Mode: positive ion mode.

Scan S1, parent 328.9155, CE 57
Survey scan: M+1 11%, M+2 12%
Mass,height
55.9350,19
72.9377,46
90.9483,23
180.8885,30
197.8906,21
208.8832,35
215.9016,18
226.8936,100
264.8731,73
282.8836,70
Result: Reads as inorganic or metal-containing ion. Estimated probability 0.80. Retention 0.4 min.

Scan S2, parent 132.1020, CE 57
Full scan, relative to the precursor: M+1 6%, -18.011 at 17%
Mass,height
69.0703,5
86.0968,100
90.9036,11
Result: Likely formula C6H13NO2 ([M+H]+, ion C6H14NO2+). Class: Carboxylic acids and derivatives. Estimated probability 0.88. Retention 0.4 min.
Ranked candidates for C6H13NO2 [M+H]+: Norleucine, CCCCC(N)C(=O)O, p=0.30; Leucine, CC(C)CC(N)C(=O)O, p=0.09; other, p=0.61
Peaks: 86.0968 C5H12N+ (CH2O2 lost); 69.0703 C5H9+ (CH5NO2 lost)

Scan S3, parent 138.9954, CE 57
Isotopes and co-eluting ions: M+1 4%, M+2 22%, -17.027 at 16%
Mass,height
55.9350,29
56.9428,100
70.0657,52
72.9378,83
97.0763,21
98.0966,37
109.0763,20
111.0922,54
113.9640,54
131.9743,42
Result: Reads as inorganic or metal-containing ion. Estimated probability 0.80. Retention 0.4 min.

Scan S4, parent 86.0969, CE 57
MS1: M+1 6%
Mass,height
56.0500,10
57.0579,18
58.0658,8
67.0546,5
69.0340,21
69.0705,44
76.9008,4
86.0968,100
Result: Likely formula C5H11N ([M+H]+, ion C5H12N+). Estimated probability 0.79. Retention 0.4 min.
Ranked candidates for C5H11N [M+H]+: pentan-2-imine, CCCC(C)=N, p=0.15; Piperidine, C1CCNCC1, p=0.10; other, p=0.75
Peaks: 86.0968 precursor; 69.0705 C5H9+ (NH3 lost); 58.0658 C3H8N+ (C2H4 lost); 56.0500 C3H6N+ (C2H6 lost)

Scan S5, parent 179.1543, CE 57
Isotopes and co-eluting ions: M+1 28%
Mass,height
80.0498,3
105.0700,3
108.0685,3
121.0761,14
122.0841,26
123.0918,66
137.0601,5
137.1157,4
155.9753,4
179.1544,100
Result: Likely formula C11H18N2 ([M+H]+, ion C11H19N2+). Estimated probability 0.88. Retention 0.4 min.
Peaks: 179.1544 precursor; 123.0918 C7H11N2+ (C4H8 lost); 122.0841 C7H10N2+•; 121.0761 C7H9N2+ (C4H10 lost); 105.0700 C8H9+ (C3H10N2 lost); 80.0498 C5H6N+ (C6H13N lost)

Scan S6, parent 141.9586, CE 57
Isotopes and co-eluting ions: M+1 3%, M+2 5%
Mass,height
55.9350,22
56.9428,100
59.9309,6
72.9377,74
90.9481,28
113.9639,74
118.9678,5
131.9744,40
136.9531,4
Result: Reads as inorganic or metal-containing ion. Estimated probability 0.80. Retention 0.4 min.

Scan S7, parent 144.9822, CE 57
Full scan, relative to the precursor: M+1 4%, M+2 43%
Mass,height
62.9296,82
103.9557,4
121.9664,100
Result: Reads as inorganic or metal-containing ion. Estimated probability 0.80. Retention 0.4 min.

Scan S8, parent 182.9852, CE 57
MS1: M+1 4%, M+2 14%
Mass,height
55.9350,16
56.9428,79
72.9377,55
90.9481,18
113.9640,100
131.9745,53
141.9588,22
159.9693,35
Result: Reads as inorganic or metal-containing ion. Estimated probability 0.80. Retention 0.4 min.

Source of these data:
Acquired on: Thermo Q Exactive HF hybrid Orbitrap
Preparation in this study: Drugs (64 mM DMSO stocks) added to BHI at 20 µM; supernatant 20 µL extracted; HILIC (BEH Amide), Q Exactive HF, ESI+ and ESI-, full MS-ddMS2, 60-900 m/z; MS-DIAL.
Treatment: Econazolenitrate
Material: bacterial growth medium
Run type: medium control
Dose: 20 µM
Medium: Brain Heart Infusion
Project: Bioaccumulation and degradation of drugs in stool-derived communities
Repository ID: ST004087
